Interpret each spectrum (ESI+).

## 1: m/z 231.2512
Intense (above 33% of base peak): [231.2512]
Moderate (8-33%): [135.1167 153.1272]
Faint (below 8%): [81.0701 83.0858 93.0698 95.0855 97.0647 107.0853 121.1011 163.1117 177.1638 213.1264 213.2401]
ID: Losses from the precursor: H2O to 213.2401. No formula scored well. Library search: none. Elutes at 8.9 min.

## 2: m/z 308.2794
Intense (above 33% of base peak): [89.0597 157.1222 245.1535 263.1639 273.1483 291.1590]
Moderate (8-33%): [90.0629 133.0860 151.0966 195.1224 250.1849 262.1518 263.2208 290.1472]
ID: Ion formula probably C16H38NO4+. This spectrum alone may not be enough to confirm it. Elutes at 9.5 min.

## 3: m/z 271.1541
Intense (above 33% of base peak): [167.1066 [C10H15O2+] 179.1429 [C12H19O+ (loss of C2H4O4)] 230.2478 253.1432 [C14H21O4+ (loss of H2O)]]
Moderate (8-33%): [99.0804 [C6H11O+] 109.0647 [C7H9O+] 111.0804 [C7H11O+] 139.0752 [C8H11O2+] 165.1272 [C11H17O+] 169.0857 [C9H13O3+] 207.1377 [C13H19O2+ (loss of CH2O2 + H2O)] 211.1325 [C12H19O3+ (loss of C2H4O2)] 225.1484 [C13H21O3+ (loss of CH2O2)] 235.1692]
ID: Likely formula C14H22O5 ([M+H]+, ion C14H23O5+). Elutes at 8.8 min.

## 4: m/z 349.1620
Intense (above 33% of base peak): [153.0158 [C5H6NaO4+] 349.1619 [C17H26NaO6+ (precursor)]]
Moderate (8-33%): [141.0157 [C4H6NaO4+] 293.0995 [C13H18NaO6+ (loss of C4H8)]]
ID: Likely formula C17H26O6 ([M+Na]+, ion C17H26NaO6+). Elutes at 8.8 min.

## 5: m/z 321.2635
Intense (above 33% of base peak): [89.0597 97.1011 [C7H13+] 151.0964 [C6H15O4+]]
Moderate (8-33%): [83.0856 [C6H11+] 111.1167 [C8H15+] 133.0858 261.1461 285.1488 303.1582 321.2639 [C17H37O5+ (precursor)]]
Faint (below 8%): [107.0702 [C4H11O3+] 123.0805 263.1624 265.1066]
ID: Likely formula C17H36O5 ([M+H]+, ion C17H37O5+). Elutes at 8.1 min.
Candidates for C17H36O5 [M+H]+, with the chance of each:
  11-[2-[2-(2-hydroxyethoxy)ethoxy]ethoxy]undecan-1-ol, OCCCCCCCCCCCOCCOCCOCCO, p=6%
  1-[2-[2-(2-hydroxyethoxy)ethoxy]ethoxy]undecan-2-ol, CCCCCCCCCC(O)COCCOCCOCCO, p=5%
  none of these, p=89%

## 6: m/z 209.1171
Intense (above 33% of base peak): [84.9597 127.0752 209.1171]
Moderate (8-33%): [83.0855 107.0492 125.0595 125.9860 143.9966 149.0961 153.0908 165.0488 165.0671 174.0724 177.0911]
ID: The ion is C12H17O3+. Elutes at 8.5 min.

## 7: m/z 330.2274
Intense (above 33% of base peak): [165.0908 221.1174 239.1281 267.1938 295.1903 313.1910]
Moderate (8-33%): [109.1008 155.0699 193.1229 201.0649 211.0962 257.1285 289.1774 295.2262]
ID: Ion formula probably C17H32NO5+. This ion alone may not settle the call. Elutes at 9.7 min.

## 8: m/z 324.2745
Intense (above 33% of base peak): [89.0597 [C4H9O2+ (*CCOCCO)] 133.0858 [C6H13O3+ (*CCOCCOCCO)] 195.1225 [C8H19O5+ (*OCCOCCOCCOCCO)] 307.2477 [C16H35O5+ (loss of NH3)]]
Moderate (8-33%): [177.1120 [C8H17O4+ (*CCOCCOCCOCCO)] 201.1848]
Faint (below 8%): [107.0702 [C4H11O3+ (*OCCOCCO)] 130.0861 151.0966 [C6H15O4+ (*OCCOCCOCCO)]]
ID: Likely CCCCCCCCOCCOCCOCCOCCO (C16H34O5, [M+NH4]+). Elutes at 9.6 min.
Candidates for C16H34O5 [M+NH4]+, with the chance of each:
  CCCCCCCCOCCOCCOCCOCCO, p=71%
  none of these, p=29%

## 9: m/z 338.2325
Intense (above 33% of base peak): [153.0904 [C9H13O2+] 265.1791 [C16H25O3+ (loss of C3H7NO)] 338.2346 [C19H32NO4+ (precursor)]]
Moderate (8-33%): [87.0441 [C4H7O2+] 109.0648 [C7H9O+] 109.1010 [C8H13+] 121.1014 [C9H13+] 219.1015 223.0960 [C12H15O4+] 247.0950 265.1074 278.1801 297.1110 297.1452]
ID: Ion formula probably C19H32NO4+. Elutes at 9.5 min.

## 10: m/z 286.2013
Intense (above 33% of base peak): [109.1011 [C8H13+] 193.1223 [C12H17O2+ (loss of C3H11NO2)] 204.0675 213.0728 251.1643 [C15H23O3+ (loss of H2O + NH3)] 269.1747 [C15H25O4+ (loss of NH3)]]
Moderate (8-33%): [115.0752 [C6H11O2+] 191.1430 [C13H19O+ (loss of C2H9NO3)] 193.0610 195.1014 202.0658 209.1539 [C13H21O2+ (loss of C2H7NO2)] 211.1324 [C12H19O3+ (loss of C3H9NO)] 233.1539 [C15H21O2+ (loss of 2 H2O + NH3)]]
ID: Likely formula C15H24O4 ([M+NH4]+, ion C15H28NO4+). Elutes at 8.1 min.

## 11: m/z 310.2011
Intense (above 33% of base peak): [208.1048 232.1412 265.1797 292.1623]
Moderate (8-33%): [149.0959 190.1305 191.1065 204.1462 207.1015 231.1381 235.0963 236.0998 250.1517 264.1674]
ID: Likely formula C17H24O4 ([M+NH4]+, ion C17H28NO4+). Some main peaks are unassigned, so the spectrum may be mixed. Elutes at 9.5 min.

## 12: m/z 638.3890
Intense (above 33% of base peak): [311.1848 [C17H27O5+]]
Moderate (8-33%): [209.1169 [C12H17O3+] 237.1119 [C13H17O4+] 255.1224 [C13H19O5+] 265.1795 [C16H25O3+] 293.1743 [C17H25O4+]]
ID: Ion formula probably C34H56NO10+. This ion alone may not settle the call. Elutes at 8.5 min.

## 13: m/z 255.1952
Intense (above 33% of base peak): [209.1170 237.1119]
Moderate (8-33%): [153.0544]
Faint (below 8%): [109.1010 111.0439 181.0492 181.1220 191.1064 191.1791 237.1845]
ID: Likely formula C15H26O3 ([M+H]+, ion C15H27O3+). Some main peaks are unassigned, so the spectrum may be mixed. Elutes at 9.2 min.

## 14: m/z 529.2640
Intense (above 33% of base peak): [209.1170 [C12H17O3+] 237.1120 [C13H17O4+]]
Moderate (8-33%): [181.0492 [C9H9O4+] 191.1067 [C12H15O2+] 219.0845 293.1743 [C17H25O4+] 511.2527 [C26H39O10+ (loss of H2O)]]
Faint (below 8%): [83.0491 [C5H7O+] 153.0543 [C8H9O3+] 265.1798 [C16H25O3+] 411.2387]
ID: Ion formula probably C26H41O11+. Elutes at 8.7 min.

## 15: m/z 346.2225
Intense (above 33% of base peak): [259.0489 265.1797 [C16H25O3+ (loss of CH7NO3)] 311.1849 [C17H27O5+ (loss of H2O + NH3)]]
Moderate (8-33%): [191.1065 209.1170 277.0587 282.0648 293.1747 [C17H25O4+ (loss of 2 H2O + NH3)] 305.1724]
Faint (below 8%): [109.1011 [C8H13+] 241.0386 279.1953 305.0800 305.1367]
ID: Ion formula probably C17H32NO6+. This spectrum alone may not be enough to confirm it. Elutes at 8.3 min.

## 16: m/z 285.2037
Intense (above 33% of base peak): [285.2034 [C14H30NaO4+ (precursor)]]
Moderate (8-33%): [95.0855 [C7H11+] 107.0854 [C8H11+] 109.1010 [C8H13+] 123.1166 [C9H15+]]
Faint (below 8%): [81.0699 [C6H9+] 83.0858 [C6H11+] 119.0854 [C9H11+] 121.1010 [C9H13+] 135.1166 [C10H15+] 149.1321 [C11H17+] 191.1790 [C14H23+ (loss of H7NaO4)] 226.1519 231.2106]
ID: Tentatively 2-[2-(2-octoxyethoxy)ethoxy]ethanol, CCCCCCCCOCCOCCOCCO (C14H30O4, [M+Na]+). Class: Organooxygen compounds. This ion alone may not settle the call. Elutes at 9.6 min.

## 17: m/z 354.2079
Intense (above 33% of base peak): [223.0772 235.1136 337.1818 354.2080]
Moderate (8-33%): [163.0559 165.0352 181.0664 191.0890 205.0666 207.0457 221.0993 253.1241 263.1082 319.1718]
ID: Losses from the precursor: NH3 to 337.1818, H2O + NH3 to 319.1718. No formula scored well. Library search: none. Elutes at 8.8 min.

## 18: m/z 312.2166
Intense (above 33% of base peak): [85.0284 [C4H5O2+] 165.0544 [C9H9O3+] 210.1204 221.1171 238.1151 295.1900 [C17H27O4+ (loss of NH3)]]
Moderate (8-33%): [101.0232 [C4H5O3+] 175.1118 193.1223 [C12H17O2+] 209.1170 [C12H17O3+] 237.1115 239.1275 [C13H19O4+ (loss of C4H11N)] 266.1829 267.1956 [C16H27O3+ (loss of CH3NO)]]
ID: Likely formula C17H26O4 ([M+NH4]+, ion C17H30NO4+). Elutes at 9.6 min.

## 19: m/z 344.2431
Intense (above 33% of base peak): [109.0647 [C7H9O+] 123.0803 169.0859 [C9H13O3+] 309.1697 327.1801]
Moderate (8-33%): [81.0700 [C6H9+] 97.0648 [C6H9O+] 107.0855 [C8H11+] 111.0438 [C6H7O2+] 151.0752 [C9H11O2+] 165.0911 [C10H13O2+] 167.1064 [C10H15O2+] 179.1068 [C11H15O2+] 197.1176 [C11H17O3+]]
ID: Likely formula C18H30O5 ([M+NH4]+, ion C18H34NO5+). Elutes at 8.3 min.

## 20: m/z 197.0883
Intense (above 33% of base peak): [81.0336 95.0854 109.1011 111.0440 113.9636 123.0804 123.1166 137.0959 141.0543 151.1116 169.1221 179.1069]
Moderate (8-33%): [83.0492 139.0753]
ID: Small ions: 151.1116 C10H15O+, 137.0959 C9H13O+, 123.1166 C9H15+, 83.0492 C5H7O+. No formula scored well. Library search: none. Elutes at 9.0 min.

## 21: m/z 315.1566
Intense (above 33% of base peak): [215.0678 [C11H12NaO3+] 315.1576 [C17H24NaO4+ (precursor)]]
Moderate (8-33%): [149.0596 [C9H9O2+]]
Faint (below 8%): [83.0859 [C6H11+] 95.0857 [C7H11+] 105.0338 [C7H5O+] 107.0858 [C8H11+] 109.1014 [C8H13+] 121.1016 [C9H13+] 123.0801 145.0497 [C6H9O4+] 251.0749 256.0952 288.0592]
ID: Ion formula probably C17H24NaO4+. This ion alone may not settle the call. Elutes at 8.4 min.

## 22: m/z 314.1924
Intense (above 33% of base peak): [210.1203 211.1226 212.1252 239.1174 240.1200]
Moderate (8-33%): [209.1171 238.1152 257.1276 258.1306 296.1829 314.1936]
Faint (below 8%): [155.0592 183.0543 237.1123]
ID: Losses from the precursor: H2O to 296.1829, C4H8 to 258.1306. No formula scored well. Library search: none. Elutes at 9.2 min.

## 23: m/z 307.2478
Intense (above 33% of base peak): [89.0597 [C4H9O2+] 249.1823]
Moderate (8-33%): [133.0858 [C6H13O3+] 195.1225 [C8H19O5+] 261.1485]
Faint (below 8%): [107.0702 [C4H11O3+] 130.0861 177.1124 [C8H17O4+] 289.1424]
ID: Likely formula C16H34O5 ([M+H]+, ion C16H35O5+). Class: Organooxygen compounds. Elutes at 9.6 min.
Candidates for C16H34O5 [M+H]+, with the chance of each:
  CCCCCCCCOCCOCCOCCOCCO, p=39%
  none of these, p=61%

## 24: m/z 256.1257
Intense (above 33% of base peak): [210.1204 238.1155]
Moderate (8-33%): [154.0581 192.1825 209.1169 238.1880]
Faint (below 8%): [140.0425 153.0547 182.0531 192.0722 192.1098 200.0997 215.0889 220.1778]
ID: Ion formula probably C13H19O5+. The selected precursor is its M+1 isotope peak. Elutes at 9.3 min.

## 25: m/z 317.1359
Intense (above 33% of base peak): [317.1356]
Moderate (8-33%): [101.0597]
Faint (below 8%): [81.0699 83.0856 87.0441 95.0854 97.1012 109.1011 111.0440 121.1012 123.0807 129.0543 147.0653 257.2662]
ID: Small ions: 147.0653 C6H11O4+, 129.0543 C6H9O3+, 121.1012 C9H13+, 111.0440 C6H7O2+, 109.1011 C8H13+, 101.0597 C5H9O2+, 97.1012 C7H13+, 95.0854 C7H11+, 87.0441 C4H7O2+, 83.0856 C6H11+, 81.0699 C6H9+. Ranked ion formulas (unconfirmed): C11H26O8P+, score 0.21. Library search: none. Elutes at 9.4 min.

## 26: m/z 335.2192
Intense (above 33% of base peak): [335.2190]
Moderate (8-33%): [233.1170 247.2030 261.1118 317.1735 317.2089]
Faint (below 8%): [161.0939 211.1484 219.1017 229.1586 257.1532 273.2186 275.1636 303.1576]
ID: Ion formula probably C18H32NaO4+. Elutes at 9.6 min.

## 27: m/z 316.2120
Intense (above 33% of base peak): [137.0959 [C9H13O+] 141.0545 [C7H9O3+] 169.1226 [C10H17O2+] 179.1065 181.1585 [C12H21O+] 197.1170 [C11H17O3+] 226.1805 [C13H24NO2+ (loss of C3H6O3)] 275.1617 281.1747 [C16H25O4+ (loss of H2O + NH3)]]
Moderate (8-33%): [95.0853 [C7H11+] 111.0440 [C6H7O2+] 151.1118 [C10H15O+] 207.1017 286.1437]
ID: The ion is C16H30NO5+. Elutes at 8.3 min.

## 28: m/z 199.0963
Intense (above 33% of base peak): [158.1539 181.0857 [C10H13O3+ (loss of H2O)] 199.0962 [C10H15O4+ (precursor)]]
Moderate (8-33%): [97.0283 [C5H5O2+] 106.9919 125.0024 135.0803 [C9H11O+ (loss of CH2O2 + H2O)] 153.0909 [C9H13O2+ (loss of CH2O2)] 158.0027 176.0133]
Faint (below 8%): [102.0914 111.0804 [C7H11O+ (loss of C3H4O3)] 148.0183 163.0752 [C10H11O2+ (loss of 2 H2O)]]
ID: Likely formula C10H14O4 ([M+H]+, ion C10H15O4+). Elutes at 8.2 min.

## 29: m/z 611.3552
Intense (above 33% of base peak): [317.1720 [C17H26NaO4+]]
Moderate (8-33%): [209.1170 [C12H17O3+] 311.1856 [C17H27O5+] 333.1674 [C17H26NaO5+] 355.1493]
Faint (below 8%): [237.1117 [C13H17O4+] 255.1219 [C13H19O5+] 301.1402 [C16H22NaO4+] 301.1763 [C17H26NaO3+] 312.1890 317.1347 [C16H22NaO5+]]
ID: Ion formula probably C34H52NaO8+. Elutes at 9.2 min.

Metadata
Mass spectrometer: Q Exactive
Sample: run type: blank
Study: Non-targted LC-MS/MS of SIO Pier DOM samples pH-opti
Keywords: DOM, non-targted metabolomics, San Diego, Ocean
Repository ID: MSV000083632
